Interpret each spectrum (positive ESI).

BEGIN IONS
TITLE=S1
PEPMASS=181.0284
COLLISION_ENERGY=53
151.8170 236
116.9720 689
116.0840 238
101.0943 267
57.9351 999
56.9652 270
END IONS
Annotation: Likely inorganic or metal-containing ion. A better scan would help confirm this. Estimated probability 0.78. RT = 20.3 min

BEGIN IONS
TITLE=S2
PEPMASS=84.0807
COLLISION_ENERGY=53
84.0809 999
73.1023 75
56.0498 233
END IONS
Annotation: Ion C5H10N+, likely [M+H]+ of C5H9N; structure open. A better scan would help confirm this. Estimated probability 0.71. The spectrum may be mixed. RT = 20.3 min.
Peak formulas, by exact mass: 56.0498 = C3H6N+ (loss of C2H4); 84.0809 = C5H10N+ (precursor)
Candidates for C5H9N [M+H]+, with the chance of each: Pentanenitrile, CCCCC#N: 29%; something else: 71%

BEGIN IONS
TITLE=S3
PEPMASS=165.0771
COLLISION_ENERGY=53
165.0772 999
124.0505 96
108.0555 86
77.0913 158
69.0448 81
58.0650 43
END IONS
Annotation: Composition C7H9N4O+; not identified further. Class: Imidazopyrimidines. Estimated probability 0.98. RT = 20.3 min.
Peak formulas, by exact mass: 69.0448 = C3H5N2+ (loss of C4H4N2O); 108.0555 = C5H6N3+ (loss of C2H3NO); 124.0505 = C5H6N3O+ (loss of C2H3N); 165.0772 = C7H9N4O+ (precursor)

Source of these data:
MS platform: Thermo Q Exactive Orbitrap
Run type: pooled QC
Sample: material: Duodenum; chromatography: HILIC; Merck SeQuant ZIC-HILIC (150 x 2.1 mm, 5 µm); treatment group: Quality Control; sample source: Quality Control
Project: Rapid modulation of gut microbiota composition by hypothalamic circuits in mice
